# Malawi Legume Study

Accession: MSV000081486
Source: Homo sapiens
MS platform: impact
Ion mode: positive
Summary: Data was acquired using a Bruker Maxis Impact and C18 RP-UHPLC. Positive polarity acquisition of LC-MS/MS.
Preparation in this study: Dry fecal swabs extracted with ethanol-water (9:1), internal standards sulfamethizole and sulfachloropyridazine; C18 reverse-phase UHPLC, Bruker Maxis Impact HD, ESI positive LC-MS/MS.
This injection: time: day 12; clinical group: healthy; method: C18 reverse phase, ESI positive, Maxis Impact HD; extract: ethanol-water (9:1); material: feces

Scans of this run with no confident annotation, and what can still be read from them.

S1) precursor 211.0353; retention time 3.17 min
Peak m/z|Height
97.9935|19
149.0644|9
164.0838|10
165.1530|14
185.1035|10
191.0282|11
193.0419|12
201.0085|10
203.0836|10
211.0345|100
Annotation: Ion formula C11H8NaO3+; adduct and structure open. Another ion of the same compound would help confirm this.

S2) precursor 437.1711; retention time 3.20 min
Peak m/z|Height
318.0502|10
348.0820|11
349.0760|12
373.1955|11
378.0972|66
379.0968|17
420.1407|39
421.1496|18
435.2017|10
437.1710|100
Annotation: Ion formula probably C24H25N2O6+. A better scan would help confirm this.
Assigned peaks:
437.1710 = C24H25N2O6+ precursor
420.1407 = C24H22NO6+ (loss of NH3)
378.0972 = C21H16NO6+ (loss of C3H9N)

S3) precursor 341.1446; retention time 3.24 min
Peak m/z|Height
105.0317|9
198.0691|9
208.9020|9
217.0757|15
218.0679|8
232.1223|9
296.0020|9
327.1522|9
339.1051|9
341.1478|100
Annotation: Ion formula probably C17H22N2NaO4+. A better scan would help confirm this.

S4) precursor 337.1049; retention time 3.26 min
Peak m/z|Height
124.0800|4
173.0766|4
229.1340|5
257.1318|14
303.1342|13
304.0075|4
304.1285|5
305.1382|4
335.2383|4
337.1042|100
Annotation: Ion formula probably C18H18NaO5+. Another ion of the same compound would help confirm this.

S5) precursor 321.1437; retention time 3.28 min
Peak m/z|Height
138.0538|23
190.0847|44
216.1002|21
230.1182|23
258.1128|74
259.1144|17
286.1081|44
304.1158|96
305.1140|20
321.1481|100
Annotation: Precursor loses NH3 to 304.1158. Formula candidates: C16H21N2O5+ 0.70. Under C16H21N2O5+: fragments: 305.1140 C15H17N2O5+, 304.1158 C16H18NO5+, 286.1081 C16H16NO4+, 258.1128 C15H16NO3+, 230.1182 C14H16NO2+, 216.1002 C13H14NO2+, 190.0847 C11H12NO2+, 138.0538 C7H8NO2+. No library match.

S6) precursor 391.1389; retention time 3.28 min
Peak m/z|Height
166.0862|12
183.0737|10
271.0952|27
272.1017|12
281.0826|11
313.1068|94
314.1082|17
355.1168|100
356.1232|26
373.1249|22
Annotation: C20H23O8+; most likely C20H22O8 as [M+H]+. No structure assigned.
Assigned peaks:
373.1249 = C20H21O7+ (loss of H2O)
355.1168 = C20H19O6+ (loss of 2 H2O)
313.1068 = C18H17O5+ (loss of C2H6O3)
281.0826 = C17H13O4+
271.0952 = C16H15O4+
Structure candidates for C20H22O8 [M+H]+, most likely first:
COc1cc(CCC(=O)O)cc(-c2cc(CCC(=O)O)cc(OC)c2O)c1O (0.29)
COc1ccc(-c2c(CCC(=O)O)cc(OC)c(OC)c2OC)c(C(=O)O)c1 (0.04)
something else (0.67)

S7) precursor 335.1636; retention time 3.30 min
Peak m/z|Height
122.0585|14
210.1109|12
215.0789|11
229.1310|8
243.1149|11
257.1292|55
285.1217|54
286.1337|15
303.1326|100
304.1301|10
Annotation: Ion formula probably C17H23N2O5+. A better scan would help confirm this.
Assigned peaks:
303.1326 = C16H19N2O4+ (loss of CH4O)
285.1217 = C16H17N2O3+ (loss of CH6O2)
257.1292 = C15H17N2O2+ (loss of C2H6O3)
243.1149 = C14H15N2O2+ (loss of C3H8O3)
210.1109 = C11H16NO3+
122.0585 = C7H8NO+

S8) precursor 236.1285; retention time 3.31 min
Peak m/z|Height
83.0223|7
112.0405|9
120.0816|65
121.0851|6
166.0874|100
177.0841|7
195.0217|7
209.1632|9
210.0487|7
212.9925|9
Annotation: Tentatively Phe-C4:0, CCCC(=O)NC(Cc1ccccc1)C(=O)O or a related isomer (C13H17NO3, [M+H]+). Likely class: Carboxylic acids and derivatives.
Assigned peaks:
166.0874 = C9H12NO2+ (loss of C4H6O)
120.0816 = C8H10N+
112.0405 = C5H6NO2+
Structure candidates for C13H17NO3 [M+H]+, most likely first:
Phe-C4:0, CCCC(=O)NC(Cc1ccccc1)C(=O)O (0.45)
2-(2-methylpropanoylamino)-3-phenylpropanoic acid, CC(C)C(=O)NC(Cc1ccccc1)C(=O)O (0.06)
something else (0.49)

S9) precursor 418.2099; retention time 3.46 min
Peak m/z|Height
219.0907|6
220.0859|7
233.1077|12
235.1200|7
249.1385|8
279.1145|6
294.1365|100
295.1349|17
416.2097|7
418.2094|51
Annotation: Ion formula probably C25H28N3O3+. A better scan would help confirm this.
Assigned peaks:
418.2094 = C25H28N3O3+ precursor
249.1385 = C17H17N2+
233.1077 = C16H13N2+
220.0859 = C14H10N3+
219.0907 = C15H11N2+
Structure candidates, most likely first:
Milveterol, O=CNc1cc(C(O)CNCCc2ccc(NCC(O)c3ccccc3)cc2)ccc1O as [M+H-H2O]+ (0.06)
CCc1cc(C(=O)OOCc2ccccc2)c(C)nc1-c1ccc2c(ccn2C)c1 as [M+NH4]+ (0.04)
something else (0.90)

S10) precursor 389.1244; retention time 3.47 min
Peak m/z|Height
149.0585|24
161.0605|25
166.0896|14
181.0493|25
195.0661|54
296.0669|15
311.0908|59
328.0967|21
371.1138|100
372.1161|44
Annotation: Ion formula probably C20H21O8+.
Assigned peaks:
371.1138 = C20H19O7+ (loss of H2O)
311.0908 = C18H15O5+ (loss of C2H6O3)
195.0661 = C10H11O4+
181.0493 = C9H9O4+
161.0605 = C10H9O2+
149.0585 = C9H9O2+

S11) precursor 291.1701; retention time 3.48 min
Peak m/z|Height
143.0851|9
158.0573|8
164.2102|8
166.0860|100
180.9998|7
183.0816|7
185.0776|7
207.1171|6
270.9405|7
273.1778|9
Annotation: C16H23N2O3+; most likely C16H22N2O3 as [M+H]+. No structure assigned. A better scan would help confirm this.
Assigned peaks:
183.0816 = C13H11O+
166.0860 = C9H12NO2+
143.0851 = C11H11+

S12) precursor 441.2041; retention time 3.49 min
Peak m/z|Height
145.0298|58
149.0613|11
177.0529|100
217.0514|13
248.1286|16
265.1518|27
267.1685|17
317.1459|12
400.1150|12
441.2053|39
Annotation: Likely Diferuloyl putrescine, COc1cc(C=CC(=O)NCCCCNC(=O)C=Cc2ccc(O)c(OC)c2)ccc1O or a close isomer (C24H28N2O6, [M+H]+).
Assigned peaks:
441.2053 = C24H29N2O6+ precursor
267.1685 = C14H23N2O3+
248.1286 = C14H18NO3+
177.0529 = C10H9O3+
145.0298 = C9H5O2+
Structure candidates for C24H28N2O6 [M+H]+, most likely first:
Diferuloyl putrescine, COc1cc(C=CC(=O)NCCCCNC(=O)C=Cc2ccc(O)c(OC)c2)ccc1O (0.45)
COc1cc(C=CC(=O)N(CCCCN)C(=O)C=Cc2ccc(O)c(OC)c2)ccc1O (0.06)
COc1ccc(C=CC(=O)NCCCCNC(=O)C=Cc2ccc(OC)c(O)c2)cc1O (0.04)
something else (0.45)

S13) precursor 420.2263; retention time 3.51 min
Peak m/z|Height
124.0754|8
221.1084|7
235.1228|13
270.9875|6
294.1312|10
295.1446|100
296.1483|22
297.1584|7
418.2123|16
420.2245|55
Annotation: C25H30N3O3+; most likely C25H29N3O3 as [M+H]+. No structure assigned. A better scan would help confirm this.
Assigned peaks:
420.2245 = C25H30N3O3+ precursor
297.1584 = C18H21N2O2+
295.1446 = C18H19N2O2+
235.1228 = C16H15N2+
221.1084 = C15H13N2+
124.0754 = C7H10NO+

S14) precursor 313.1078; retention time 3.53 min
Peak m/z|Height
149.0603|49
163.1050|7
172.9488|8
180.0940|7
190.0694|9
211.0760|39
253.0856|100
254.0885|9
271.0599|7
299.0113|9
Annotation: C18H17O5+; most likely C18H16O5 as [M+H]+. No structure assigned.
Assigned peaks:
271.0599 = C15H11O5+ (loss of C3H6)
253.0856 = C16H13O3+ (loss of C2H4O2)
211.0760 = C14H11O2+
149.0603 = C9H9O2+

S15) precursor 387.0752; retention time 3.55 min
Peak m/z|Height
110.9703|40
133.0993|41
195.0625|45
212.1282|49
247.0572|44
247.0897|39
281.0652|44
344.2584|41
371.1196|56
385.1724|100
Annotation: No formula scored well. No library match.

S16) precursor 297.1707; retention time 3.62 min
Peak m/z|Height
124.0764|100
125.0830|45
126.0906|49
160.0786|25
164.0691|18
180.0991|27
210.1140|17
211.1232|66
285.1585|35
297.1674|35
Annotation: Formula candidates: C17H21N4O+ 0.68. The first would be C17H20N4O as [M+H]+. Under C17H21N4O+: assigned ions: 211.1232 C14H15N2+, 126.0906 C7H12NO+, 125.0830 C5H9N4+, 124.0764 C7H10NO+. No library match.

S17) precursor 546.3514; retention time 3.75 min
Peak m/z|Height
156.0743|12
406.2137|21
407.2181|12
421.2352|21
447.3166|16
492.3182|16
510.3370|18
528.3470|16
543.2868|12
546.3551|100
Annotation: Tentatively His-CA, CC(CCC(=O)NC(Cc1cnc[nH]1)C(=O)O)C1CCC2C3C(O)CC4CC(O)CCC4(C)C3CC(O)C12C or a related isomer (C30H47N3O6, [M+H]+). A better scan would help confirm this.
Assigned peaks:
546.3551 = C30H48N3O6+ precursor
528.3470 = C30H46N3O5+ (loss of H2O)
510.3370 = C30H44N3O4+ (loss of 2 H2O)
407.2181 = C21H31N2O6+
Structure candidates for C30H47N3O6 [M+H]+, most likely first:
His-CA, CC(CCC(=O)NC(Cc1cnc[nH]1)C(=O)O)C1CCC2C3C(O)CC4CC(O)CCC4(C)C3CC(O)C12C (0.12)
CC(CCC(=O)c1ncc(CC(N)C(=O)O)[nH]1)C1CCC2C3C(O)CC4CC(O)CCC4(C)C3CC(O)C12C (0.03)
something else (0.85)

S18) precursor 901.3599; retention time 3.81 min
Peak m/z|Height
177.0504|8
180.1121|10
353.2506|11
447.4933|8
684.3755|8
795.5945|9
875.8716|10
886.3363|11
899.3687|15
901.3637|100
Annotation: Ion formula probably C48H54N4NaO12+. Another ion of the same compound would help confirm this.

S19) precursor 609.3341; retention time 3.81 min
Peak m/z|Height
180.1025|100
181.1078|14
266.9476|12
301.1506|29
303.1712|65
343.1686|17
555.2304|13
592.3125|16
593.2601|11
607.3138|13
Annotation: C33H45N4O7+; most likely C33H44N4O7 as [M+H]+. No structure assigned. A better scan would help confirm this.
Assigned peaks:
343.1686 = C24H23O2+
301.1506 = C12H21N4O5+
180.1025 = C10H14NO2+
Structure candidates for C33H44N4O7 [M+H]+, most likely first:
CCC1=C(C)C(Cc2[nH]c(Cc3[nH]c(CC4NC(=O)C(C)=C4CCO)c(C)c3CCC(=O)O)c(CCC(=O)O)c2C)NC1=O (0.19)
CC=C1C(=O)NC(Cc2[nH]c(Cc3[nH]c(=CC4NC(=O)C(C)C4CC)c(=CO)c3CCC(=O)O)c(CCC(=O)O)c2C)C1C (0.03)
CCC1C(=O)NC(Cc2[nH]c(Cc3[nH]c(C=C4NC(=O)C(C)C4CC)c(C)c3CCC(=O)O)c(CCC(=O)O)c2C)C1=CO (0.03)
something else (0.75)

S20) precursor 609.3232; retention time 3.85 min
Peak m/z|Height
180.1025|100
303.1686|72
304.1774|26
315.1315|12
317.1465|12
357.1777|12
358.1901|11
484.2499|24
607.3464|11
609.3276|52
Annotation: Ion formula probably C33H45N4O7+. A better scan would help confirm this.
Assigned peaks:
609.3276 = C33H45N4O7+ precursor
484.2499 = C31H34NO4+
358.1901 = C23H24N3O+
180.1025 = C10H14NO2+

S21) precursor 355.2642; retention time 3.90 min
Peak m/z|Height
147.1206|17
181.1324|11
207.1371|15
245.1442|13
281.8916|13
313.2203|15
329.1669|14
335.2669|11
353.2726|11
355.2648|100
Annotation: Ion formula probably C24H35O2+. A better scan would help confirm this.

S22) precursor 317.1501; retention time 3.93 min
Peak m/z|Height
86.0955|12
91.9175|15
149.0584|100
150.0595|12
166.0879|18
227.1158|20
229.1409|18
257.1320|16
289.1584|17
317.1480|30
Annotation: Ion formula C17H21N2O4+; adduct and structure open. A better scan would help confirm this.

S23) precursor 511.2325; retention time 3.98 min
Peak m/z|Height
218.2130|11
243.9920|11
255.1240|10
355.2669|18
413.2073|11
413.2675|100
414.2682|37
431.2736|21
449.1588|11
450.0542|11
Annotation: Ion formula probably C24H40NaO8S+.
Assigned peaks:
431.2736 = C24H40NaO5+ (loss of SO3)
413.2675 = C24H38NaO4+ (loss of H2O4S)

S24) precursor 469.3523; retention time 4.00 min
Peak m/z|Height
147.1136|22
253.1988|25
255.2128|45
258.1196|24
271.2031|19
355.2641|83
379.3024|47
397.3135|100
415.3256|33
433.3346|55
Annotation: Ion formula probably C27H49O6+. Likely class: Steroids and steroid derivatives.
Assigned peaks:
433.3346 = C27H45O4+ (loss of 2 H2O)
397.3135 = C27H41O2+ (loss of H8O4)
355.2641 = C24H35O2+
255.2128 = C19H27+
Structure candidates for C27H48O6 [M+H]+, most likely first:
CC(CO)CCCC(C)C1C(O)C(O)C2C3C(O)C(O)C4CC(O)CCC4(C)C3CCC12C (0.15)
5beta-Dermophol, CC(CCCC(O)(CO)CO)C1CCC2C3C(O)CC4CC(O)CCC4(C)C3CC(O)C12C (0.09)
5alpha-cholestane-3beta,4beta,6beta,8,15beta,24-hexaol, CC(C)C(O)CCC(C)C1CC(O)C2C1(C)CCC1C3(C)CCC(O)C(O)C3C(O)CC12O (0.04)
something else (0.72)

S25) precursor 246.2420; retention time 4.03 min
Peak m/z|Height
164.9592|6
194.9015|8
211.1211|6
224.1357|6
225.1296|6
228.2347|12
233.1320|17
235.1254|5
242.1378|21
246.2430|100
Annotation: Ion formula probably C14H32NO2+. A better scan would help confirm this.

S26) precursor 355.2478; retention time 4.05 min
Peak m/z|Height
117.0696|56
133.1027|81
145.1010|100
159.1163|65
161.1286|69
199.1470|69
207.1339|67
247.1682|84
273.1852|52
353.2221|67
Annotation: Ion formula probably C18H36NaO5+. Another ion of the same compound would help confirm this.

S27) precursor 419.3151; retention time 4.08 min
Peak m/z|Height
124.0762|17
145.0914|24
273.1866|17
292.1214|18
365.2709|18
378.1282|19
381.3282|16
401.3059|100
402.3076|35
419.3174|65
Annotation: Ion formula probably C26H43O4+. Some main peaks are unassigned, so the spectrum may be mixed.

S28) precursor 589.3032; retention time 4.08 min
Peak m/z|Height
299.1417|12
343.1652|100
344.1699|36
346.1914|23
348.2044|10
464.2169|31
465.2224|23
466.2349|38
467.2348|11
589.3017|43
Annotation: Tentatively C=CC1=C(C)C(CC2=NC(=Cc3[nH]c(CC4NC(=O)C(C)=C4CC)c(C)c3CCC(=O)O)C(CCC(=O)O)=C2C)NC1=O (C33H40N4O6, [M+H]+). Likely class: Tetrapyrroles and derivatives.
Assigned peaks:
589.3017 = C33H41N4O6+ precursor
467.2348 = C30H31N2O3+
465.2224 = C28H33O6+
464.2169 = C26H30N3O5+
346.1914 = C22H24N3O+
343.1652 = C19H23N2O4+
Structure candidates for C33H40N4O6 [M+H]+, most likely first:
C=CC1=C(C)C(CC2=NC(=Cc3[nH]c(CC4NC(=O)C(C)=C4CC)c(C)c3CCC(=O)O)C(CCC(=O)O)=C2C)NC1=O (0.53)
something else (0.47)

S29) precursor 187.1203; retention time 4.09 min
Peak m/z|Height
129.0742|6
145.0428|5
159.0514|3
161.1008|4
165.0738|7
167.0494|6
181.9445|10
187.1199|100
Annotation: Ion formula C10H16N2Na+; adduct and structure open. Another ion of the same compound would help confirm this.

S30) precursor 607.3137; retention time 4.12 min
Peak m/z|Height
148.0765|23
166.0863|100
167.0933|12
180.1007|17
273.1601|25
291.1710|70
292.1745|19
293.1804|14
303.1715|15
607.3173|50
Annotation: C33H43N4O7+; most likely C33H42N4O7 as [M+H]+. No structure assigned.
Assigned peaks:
607.3173 = C33H43N4O7+ precursor
293.1804 = C11H25N4O5+
291.1710 = C16H23N2O3+
273.1601 = C16H21N2O2+
180.1007 = C10H14NO2+
167.0933 = C7H11N4O+
166.0863 = C9H12NO2+
148.0765 = C9H10NO+
